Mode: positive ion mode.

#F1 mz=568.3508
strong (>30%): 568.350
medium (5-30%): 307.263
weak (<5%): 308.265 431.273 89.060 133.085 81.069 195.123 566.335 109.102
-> Low-mass fragments fit 109.102 C8H13+, 81.069 C6H9+. tR 406 s.

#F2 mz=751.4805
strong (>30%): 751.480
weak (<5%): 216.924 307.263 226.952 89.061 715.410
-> Best ion formula, uncertain: C36H72NaO14+. A better scan would help confirm this. tR 423 s.

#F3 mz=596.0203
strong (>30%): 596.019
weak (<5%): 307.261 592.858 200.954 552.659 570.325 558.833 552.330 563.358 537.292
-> No annotation. tR 447 s.

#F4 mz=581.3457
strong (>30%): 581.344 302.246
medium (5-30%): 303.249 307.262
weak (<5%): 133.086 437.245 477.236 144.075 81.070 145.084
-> Best ion formula, uncertain: C33H50NaO7+. A better scan would help confirm this. tR 447 s.

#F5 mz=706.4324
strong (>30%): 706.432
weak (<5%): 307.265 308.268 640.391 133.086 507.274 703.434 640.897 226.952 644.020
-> Low-mass fragments fit 133.086 C6H13O3+. Often a marker: 133.086 (polyethylene glycol unit); isomers are possible. tR 453 s.

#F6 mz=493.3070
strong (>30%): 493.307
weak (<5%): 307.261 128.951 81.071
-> Best ion formula, uncertain: C30H41N2O4+. A better scan would help confirm this. tR 474 s.

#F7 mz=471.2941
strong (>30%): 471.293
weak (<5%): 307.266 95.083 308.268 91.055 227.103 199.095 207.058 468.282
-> Best ion formula, uncertain: C25H43O8+. A better scan would help confirm this. tR 474 s.

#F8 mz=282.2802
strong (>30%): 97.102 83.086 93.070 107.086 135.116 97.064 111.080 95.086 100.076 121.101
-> Tentatively the lipid FA 18:1 amide (C18H35NO, [M+H]+). Confidence 0.59. tR 477 s.
Peak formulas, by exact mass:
135.116 C10H15+
121.101 C9H13+
111.080 C7H11O+
107.086 C8H11+
100.076 C5H10NO+
97.102 C7H13+
97.064 C6H9O+
95.086 C7H11+
93.070 C7H9+
83.086 C6H11+

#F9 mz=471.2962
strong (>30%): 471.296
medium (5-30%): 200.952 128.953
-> Best ion formula, uncertain: C25H43O8+. A better scan would help confirm this. tR 481 s.

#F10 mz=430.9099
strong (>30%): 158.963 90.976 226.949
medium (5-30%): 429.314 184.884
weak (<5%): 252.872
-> Likely inorganic or metal-containing ion. Confidence 0.80. tR 580 s.

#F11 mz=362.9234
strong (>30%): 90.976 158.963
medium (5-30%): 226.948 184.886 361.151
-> Likely inorganic or metal-containing ion. Confidence 0.80. tR 584 s.

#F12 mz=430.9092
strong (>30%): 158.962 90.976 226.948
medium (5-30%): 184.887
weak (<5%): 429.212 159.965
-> Likely inorganic or metal-containing ion. Confidence 0.80. tR 585 s.

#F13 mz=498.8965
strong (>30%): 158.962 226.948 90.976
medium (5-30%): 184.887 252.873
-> Likely inorganic or metal-containing ion. Confidence 0.80. tR 587 s.

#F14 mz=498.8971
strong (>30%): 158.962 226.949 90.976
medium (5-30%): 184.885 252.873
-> Likely inorganic or metal-containing ion. Confidence 0.80. tR 590 s.

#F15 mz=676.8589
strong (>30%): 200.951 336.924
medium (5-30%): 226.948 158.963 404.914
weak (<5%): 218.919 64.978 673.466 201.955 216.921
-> Likely inorganic or metal-containing ion. Confidence 0.80. tR 596 s.

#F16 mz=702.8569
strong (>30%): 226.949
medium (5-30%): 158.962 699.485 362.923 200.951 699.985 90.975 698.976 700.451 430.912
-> Probably not a sample metabolite as such: salt cluster ion, C7H14O21P2Na9+. A better scan would help confirm this. Confidence 0.80. tR 597 s.

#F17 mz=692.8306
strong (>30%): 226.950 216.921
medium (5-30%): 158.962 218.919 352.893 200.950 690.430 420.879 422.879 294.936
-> Likely inorganic or metal-containing ion. Confidence 0.80. tR 599 s.

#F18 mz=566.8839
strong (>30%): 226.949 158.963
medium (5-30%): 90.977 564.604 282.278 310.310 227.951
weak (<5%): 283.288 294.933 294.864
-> Likely inorganic or metal-containing ion. Confidence 0.80. tR 605 s.

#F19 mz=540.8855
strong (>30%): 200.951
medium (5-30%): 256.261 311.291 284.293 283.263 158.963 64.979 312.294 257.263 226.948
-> Likely inorganic or metal-containing ion. Confidence 0.80. tR 606 s.

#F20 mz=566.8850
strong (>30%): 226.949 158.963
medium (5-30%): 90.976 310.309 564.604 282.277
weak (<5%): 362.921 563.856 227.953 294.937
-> Likely inorganic or metal-containing ion. Confidence 0.80. tR 606 s.

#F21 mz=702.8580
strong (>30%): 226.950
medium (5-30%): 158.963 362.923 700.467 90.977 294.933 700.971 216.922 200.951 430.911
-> Probably not a sample metabolite as such: salt cluster ion, C7H14O21P2Na9+. Confidence 0.82. tR 607 s.

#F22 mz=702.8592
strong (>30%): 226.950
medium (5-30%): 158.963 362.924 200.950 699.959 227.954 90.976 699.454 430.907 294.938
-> Probably not a sample metabolite as such: salt cluster ion, C7H14O21P2Na9+. Confidence 0.82. tR 614 s.

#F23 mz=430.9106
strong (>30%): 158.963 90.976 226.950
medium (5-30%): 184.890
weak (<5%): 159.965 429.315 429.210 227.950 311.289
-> Likely inorganic or metal-containing ion. Confidence 0.80. tR 615 s.

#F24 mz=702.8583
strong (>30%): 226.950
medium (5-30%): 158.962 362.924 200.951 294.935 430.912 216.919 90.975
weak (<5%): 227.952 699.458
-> Probably not a sample metabolite as such: salt cluster ion, C7H14O21P2Na9+. Confidence 0.82. tR 617 s.

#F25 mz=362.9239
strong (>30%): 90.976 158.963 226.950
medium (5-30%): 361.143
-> Likely inorganic or metal-containing ion. Confidence 0.80. tR 619 s.

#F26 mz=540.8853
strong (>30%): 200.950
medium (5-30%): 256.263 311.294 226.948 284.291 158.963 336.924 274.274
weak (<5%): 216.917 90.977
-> Likely inorganic or metal-containing ion. Confidence 0.80. tR 619 s.

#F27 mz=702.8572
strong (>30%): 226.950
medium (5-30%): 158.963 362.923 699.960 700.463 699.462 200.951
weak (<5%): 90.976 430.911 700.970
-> Probably not a sample metabolite as such: salt cluster ion, C7H14O21P2Na9+. Confidence 0.82. tR 619 s.

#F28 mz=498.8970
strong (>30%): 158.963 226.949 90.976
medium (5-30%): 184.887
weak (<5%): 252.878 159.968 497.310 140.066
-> Likely inorganic or metal-containing ion. Confidence 0.80. tR 622 s.

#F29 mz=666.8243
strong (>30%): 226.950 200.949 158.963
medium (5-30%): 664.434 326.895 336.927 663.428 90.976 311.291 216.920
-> Likely inorganic or metal-containing ion. Confidence 0.80. tR 622 s.

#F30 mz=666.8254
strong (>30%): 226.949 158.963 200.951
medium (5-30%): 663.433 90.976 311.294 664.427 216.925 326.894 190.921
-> Likely inorganic or metal-containing ion. Confidence 0.80. tR 626 s.

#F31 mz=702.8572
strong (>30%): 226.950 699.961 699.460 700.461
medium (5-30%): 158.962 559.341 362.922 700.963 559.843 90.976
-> Probably not a sample metabolite as such: salt cluster ion, C7H14O21P2Na9+. A better scan would help confirm this. Confidence 0.80. tR 627 s.

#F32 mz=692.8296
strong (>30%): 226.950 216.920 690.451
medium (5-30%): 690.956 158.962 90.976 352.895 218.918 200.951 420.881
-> Likely inorganic or metal-containing ion. Confidence 0.80. tR 628 s.

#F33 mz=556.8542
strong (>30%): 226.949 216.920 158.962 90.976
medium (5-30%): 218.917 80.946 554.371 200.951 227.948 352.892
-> Likely inorganic or metal-containing ion. Confidence 0.80. tR 632 s.

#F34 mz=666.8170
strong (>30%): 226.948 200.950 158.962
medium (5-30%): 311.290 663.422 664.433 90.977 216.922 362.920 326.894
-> Likely inorganic or metal-containing ion. Confidence 0.80. tR 633 s.

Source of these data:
Source given for the study: Marine Sediment
Acquired on: impact
Run details: method: C18 RP-UHPLC, positive mode, Bruker maXis Impact; material: marine reef sediment; extract: 50% methanol
Study: SEED Sediment Samples Dec 2018
Tags: Marine Sediment, Reef, Soil
